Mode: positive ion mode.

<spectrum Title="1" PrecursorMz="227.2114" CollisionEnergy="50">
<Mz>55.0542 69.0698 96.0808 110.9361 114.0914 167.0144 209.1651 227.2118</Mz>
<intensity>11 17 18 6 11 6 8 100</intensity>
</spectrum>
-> Best ion formula, uncertain: C13H27N2O+. tR 1.6 min.
Fragment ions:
- 55.0542: C4H7+
- 69.0698: C5H9+
- 96.0808: C6H10N+
- 114.0914: C6H12NO+
- 227.2118: precursor

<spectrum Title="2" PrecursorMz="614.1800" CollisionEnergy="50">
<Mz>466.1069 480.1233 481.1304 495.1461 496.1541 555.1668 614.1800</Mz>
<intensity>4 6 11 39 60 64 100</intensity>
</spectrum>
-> [2M+NH4]+ of C11H14N4O4S; best candidate, uncertain: 5'-Methylthioinosine, CSCC1OC(n2cnc3c(=O)[nH]cnc32)C(O)C1O. This ion alone may not settle the call. tR 1.6 min.
Fragment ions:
- 480.1233: C17H22N9O4S2+
- 496.1541: C18H26N9O4S2+
- 614.1800: precursor

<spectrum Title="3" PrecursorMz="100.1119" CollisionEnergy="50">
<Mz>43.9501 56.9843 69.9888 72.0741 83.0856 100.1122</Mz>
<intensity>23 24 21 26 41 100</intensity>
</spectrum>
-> The ion is C6H14N+. tR 1.2 min.

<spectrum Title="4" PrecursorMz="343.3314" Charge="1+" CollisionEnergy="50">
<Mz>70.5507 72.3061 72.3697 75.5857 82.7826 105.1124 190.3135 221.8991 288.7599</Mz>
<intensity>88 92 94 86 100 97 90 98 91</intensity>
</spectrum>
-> Best ion formula, uncertain: C20H43N2O2+. Some main peaks are unassigned, so the spectrum may be mixed. tR 1.2 min.

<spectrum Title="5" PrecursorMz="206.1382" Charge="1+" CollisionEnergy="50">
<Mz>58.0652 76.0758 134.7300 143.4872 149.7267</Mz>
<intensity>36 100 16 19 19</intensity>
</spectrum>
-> The ion is C9H20NO4+. This scan alone may not settle the call. tR 1.6 min.
Fragment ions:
- 58.0652: C3H8N+
- 76.0758: C3H10NO+
Ranked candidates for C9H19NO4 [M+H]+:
- Dexpanthenol, CC(C)(CO)C(O)C(=O)NCCCO (0.32)
- something else (0.68)

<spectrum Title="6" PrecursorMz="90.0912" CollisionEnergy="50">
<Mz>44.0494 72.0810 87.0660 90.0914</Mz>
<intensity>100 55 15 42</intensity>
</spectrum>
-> Ion C4H12NO+, likely [M+H]+ of C4H11NO; structure open. The spectrum may be mixed. tR 1.3 min.
Fragment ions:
- 44.0494: C2H6N+ loss of C2H6O
- 72.0810: C4H10N+ loss of H2O
- 90.0914: precursor
Ranked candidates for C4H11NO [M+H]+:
- Dimethylethanolamine, CN(C)CCO (0.41)
- 2-(ethylamino)ethanol, CCNCCO (0.08)
- propan-2-yloxymethanamine, CC(C)OCN (0.03)
- something else (0.48)

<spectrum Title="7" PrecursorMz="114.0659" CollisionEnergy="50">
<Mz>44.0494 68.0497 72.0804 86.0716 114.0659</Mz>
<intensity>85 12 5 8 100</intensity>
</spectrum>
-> Likely Creatinine, CN1CC(=O)NC1=N (C4H7N3O, [M+H]+). Likely class: Carboxylic acids and derivatives. tR 1.5 min.
Fragment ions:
- 44.0494: C2H6N+ loss of C2H2N2O
- 86.0716: C3H8N3+ loss of CO
- 114.0659: precursor
Ranked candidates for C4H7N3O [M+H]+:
- Creatinine, CN1CC(=O)NC1=N (0.85)
- something else (0.15)

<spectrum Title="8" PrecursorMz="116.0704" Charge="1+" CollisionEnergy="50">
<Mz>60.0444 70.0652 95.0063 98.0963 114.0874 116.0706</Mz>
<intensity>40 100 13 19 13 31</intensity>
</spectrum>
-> Ion C5H10NO2+, likely [M+H]+ of C5H9NO2; structure open. Likely class: Carboxylic acids and derivatives. tR 1.2 min.
Fragment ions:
- 60.0444: C2H6NO+ loss of C3H4O
- 70.0652: C4H8N+ loss of CH2O2
- 116.0706: precursor
Ranked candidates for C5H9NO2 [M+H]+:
- Proline, O=C(O)C1CCCN1 (0.37)
- Allylglycine, C=CCC(N)C(=O)O (0.04)
- something else (0.59)

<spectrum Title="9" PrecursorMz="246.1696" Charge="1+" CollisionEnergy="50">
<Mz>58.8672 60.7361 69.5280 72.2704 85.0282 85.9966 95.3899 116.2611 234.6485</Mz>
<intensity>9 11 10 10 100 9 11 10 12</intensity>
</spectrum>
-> The ion is C12H24NO4+. This scan alone may not settle the call. tR 2.1 min.
Fragment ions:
- 85.0282: C4H5O2+

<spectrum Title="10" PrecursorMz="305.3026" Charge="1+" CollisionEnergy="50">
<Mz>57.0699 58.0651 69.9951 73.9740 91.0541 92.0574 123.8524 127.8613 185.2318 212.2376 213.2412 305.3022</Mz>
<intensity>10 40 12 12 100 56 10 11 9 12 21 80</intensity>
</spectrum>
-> Benzododecinium, CCCCCCCCCCCC[N+](C)(C)Cc1ccccc1 or a close isomer (C21H38N, [M]+). Likely class: Benzene and substituted derivatives. What was isolated is the M+1 isotope of that ion. tR 2.1 min.

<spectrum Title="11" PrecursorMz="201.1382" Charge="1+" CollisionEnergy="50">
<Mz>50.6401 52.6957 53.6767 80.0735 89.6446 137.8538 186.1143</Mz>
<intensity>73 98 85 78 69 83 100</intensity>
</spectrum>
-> Best ion formula, uncertain: C13H17N2+. Some main peaks are unassigned, so the spectrum may be mixed. tR 1.6 min.

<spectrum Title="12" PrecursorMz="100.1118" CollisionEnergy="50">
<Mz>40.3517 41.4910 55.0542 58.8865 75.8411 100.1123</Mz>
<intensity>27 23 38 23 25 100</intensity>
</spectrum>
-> The ion is C6H14N+. This scan alone may not settle the call. tR 1.3 min.

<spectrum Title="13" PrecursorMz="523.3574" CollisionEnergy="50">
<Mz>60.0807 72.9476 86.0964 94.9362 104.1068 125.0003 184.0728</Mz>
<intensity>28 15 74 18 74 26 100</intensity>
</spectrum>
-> The ion is C26H53NO7P+. Likely class: Glycerophospholipids. What was isolated is the M+1 isotope of that ion. tR 1.6 min.

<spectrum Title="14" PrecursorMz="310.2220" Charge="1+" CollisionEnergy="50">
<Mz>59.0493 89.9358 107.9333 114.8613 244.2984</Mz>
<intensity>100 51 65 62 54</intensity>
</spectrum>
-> Best ion formula, uncertain: C14H32NO6+. This scan alone may not settle the call. Some main peaks are unassigned, so the spectrum may be mixed. tR 1.4 min.

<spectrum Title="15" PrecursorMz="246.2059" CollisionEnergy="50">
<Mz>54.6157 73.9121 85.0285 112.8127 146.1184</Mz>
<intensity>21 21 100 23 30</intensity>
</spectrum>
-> Best ion formula, uncertain: C13H28NO3+. The spectrum may be mixed. tR 2.2 min.
Fragment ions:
- 85.0285: C4H5O2+
- 146.1184: C7H16NO2+

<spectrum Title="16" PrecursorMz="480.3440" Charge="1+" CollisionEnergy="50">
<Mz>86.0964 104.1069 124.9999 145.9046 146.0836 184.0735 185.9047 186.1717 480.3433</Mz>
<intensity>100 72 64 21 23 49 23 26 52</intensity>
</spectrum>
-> Ion C24H51NO6P+, likely [M+H]+ of C24H50NO6P; structure open. Likely class: Glycerophospholipids. tR 1.6 min.
Fragment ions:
- 86.0964: C5H12N+
- 104.1069: C5H14NO+
- 124.9999: C2H6O4P+
- 184.0735: C5H15NO4P+
- 480.3433: precursor

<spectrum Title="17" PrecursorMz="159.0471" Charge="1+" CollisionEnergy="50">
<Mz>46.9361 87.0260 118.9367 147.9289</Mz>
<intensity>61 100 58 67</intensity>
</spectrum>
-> Best ion formula, uncertain: C7H11O2S+. Some main peaks are unassigned, so the spectrum may be mixed. tR 2.0 min.

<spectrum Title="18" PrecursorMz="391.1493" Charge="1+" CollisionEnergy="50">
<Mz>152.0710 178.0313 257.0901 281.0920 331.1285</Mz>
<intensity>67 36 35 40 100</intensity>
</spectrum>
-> Best ion formula, uncertain: C19H23N2O7+. tR 1.5 min.
Fragment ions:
- 152.0710: C8H10NO2+
- 257.0901: C11H15NO6+•
- 281.0920: C16H13N2O3+
- 331.1285: C17H19N2O5+ loss of C2H4O2

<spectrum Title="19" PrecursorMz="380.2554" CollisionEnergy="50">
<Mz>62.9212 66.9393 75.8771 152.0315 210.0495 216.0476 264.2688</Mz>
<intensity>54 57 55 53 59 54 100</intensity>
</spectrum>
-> Best ion formula, uncertain: C18H39NO5P+. Some main peaks are unassigned, so the spectrum may be mixed. The spectrum may be mixed. tR 2.2 min.

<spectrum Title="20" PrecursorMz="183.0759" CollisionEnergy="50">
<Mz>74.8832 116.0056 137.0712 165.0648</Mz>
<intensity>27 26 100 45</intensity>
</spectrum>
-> Ion C8H11N2O3+, likely [M+H]+ of C8H10N2O3; structure open. tR 1.7 min.
Fragment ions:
- 137.0712: C7H9N2O+ loss of CH2O2
- 165.0648: C8H9N2O2+ loss of H2O

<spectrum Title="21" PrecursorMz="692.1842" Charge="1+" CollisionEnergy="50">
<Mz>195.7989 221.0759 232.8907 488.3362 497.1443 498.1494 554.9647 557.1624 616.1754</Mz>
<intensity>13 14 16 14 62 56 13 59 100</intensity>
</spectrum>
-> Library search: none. Ranked ion formulas (unconfirmed): C31H35ClN3O13+ (71% of fragment height). tR 2.1 min.

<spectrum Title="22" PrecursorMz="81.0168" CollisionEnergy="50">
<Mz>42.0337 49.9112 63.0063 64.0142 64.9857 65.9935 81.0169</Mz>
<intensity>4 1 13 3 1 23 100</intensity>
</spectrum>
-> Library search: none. No formula scored well. Mass differences fit H2O to 63.0063. By mass alone: 42.0337 C2H4N+. tR 1.2 min.

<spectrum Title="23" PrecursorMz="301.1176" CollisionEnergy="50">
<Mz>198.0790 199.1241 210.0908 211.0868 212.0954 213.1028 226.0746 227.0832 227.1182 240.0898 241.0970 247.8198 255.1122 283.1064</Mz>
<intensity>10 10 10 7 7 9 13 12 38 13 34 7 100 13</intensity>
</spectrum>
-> Ion C16H17N2O4+, likely [M+H]+ of C16H16N2O4; structure open. tR 1.6 min.
Fragment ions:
- 210.0908: C14H12NO+ loss of C2H5NO3
- 211.0868: C13H11N2O+ loss of C3H6O3
- 213.1028: C13H13N2O+ loss of C3H4O3
- 227.1182: C14H15N2O+ loss of C2H2O3
- 240.0898: C14H12N2O2+•
- 241.0970: C14H13N2O2+ loss of C2H4O2
- 255.1122: C15H15N2O2+ loss of CH2O2

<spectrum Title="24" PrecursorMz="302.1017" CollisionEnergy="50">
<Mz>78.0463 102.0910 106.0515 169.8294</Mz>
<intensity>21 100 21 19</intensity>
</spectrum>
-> Best ion formula, uncertain: C16H16NO5+. This scan alone may not settle the call. tR 1.6 min.

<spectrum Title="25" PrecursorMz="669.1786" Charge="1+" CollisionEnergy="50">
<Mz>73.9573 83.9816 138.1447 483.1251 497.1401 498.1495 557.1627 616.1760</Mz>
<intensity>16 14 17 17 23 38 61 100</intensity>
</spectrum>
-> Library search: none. Ranked ion formulas (unconfirmed): C31H34NaO15+ (82% of fragment height). tR 1.5 min.

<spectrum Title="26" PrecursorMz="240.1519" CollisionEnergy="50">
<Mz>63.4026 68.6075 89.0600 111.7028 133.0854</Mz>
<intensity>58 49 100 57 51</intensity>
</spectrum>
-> The ion is C10H23O6+. What was isolated is the M+1 isotope of that ion. The spectrum may be mixed. tR 1.5 min.

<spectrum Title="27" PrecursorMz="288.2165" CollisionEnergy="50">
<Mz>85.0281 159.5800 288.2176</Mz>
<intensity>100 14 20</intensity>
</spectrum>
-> The ion is C15H30NO4+. Likely class: Fatty Acyls. This scan alone may not settle the call. tR 1.5 min.
Fragment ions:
- 85.0281: C4H5O2+
- 288.2176: precursor

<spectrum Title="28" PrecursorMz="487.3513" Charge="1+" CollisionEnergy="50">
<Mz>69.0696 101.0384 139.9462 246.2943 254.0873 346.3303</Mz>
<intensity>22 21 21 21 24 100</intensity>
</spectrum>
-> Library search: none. Ranked ion formulas (unconfirmed): C29H47N2O4+ (58% of fragment height). By mass alone: 101.0384 C8H5+, 69.0696 C5H9+. tR 1.6 min.

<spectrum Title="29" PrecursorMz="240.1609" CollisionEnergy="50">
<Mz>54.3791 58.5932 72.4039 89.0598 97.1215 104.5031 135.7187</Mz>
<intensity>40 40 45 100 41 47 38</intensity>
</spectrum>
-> Best ion formula, uncertain: C10H24NO5+. What was isolated is the M+2 isotope of that ion. The spectrum may be mixed. tR 1.1 min.

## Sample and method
Organism: Homo sapiens (uninfected)
MS platform: Thermo Orbitrap Exploris 240
Sample: dose: 41 µM; time: 8 h; health: uninfected; material: red blood cells; chromatography: HILIC; Atlantis Premier BEH Z-HILIC (100 x 2.1mm, 1.7um)
Dataset: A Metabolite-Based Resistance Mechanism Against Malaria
